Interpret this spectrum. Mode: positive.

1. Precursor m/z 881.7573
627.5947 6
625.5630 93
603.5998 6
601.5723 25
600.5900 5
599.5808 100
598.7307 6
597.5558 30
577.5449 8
Ion formula C55H102NaO6+; adduct and structure open. A better scan would help confirm this. Retention time: 28.4 min.

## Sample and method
Instrument: LTQ Velos ETD
Preparation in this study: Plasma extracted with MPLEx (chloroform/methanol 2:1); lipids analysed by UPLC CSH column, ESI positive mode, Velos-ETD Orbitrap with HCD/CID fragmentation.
Method: LC-MS/MS lipidomics, positive mode
Run type: pooled QC
Study: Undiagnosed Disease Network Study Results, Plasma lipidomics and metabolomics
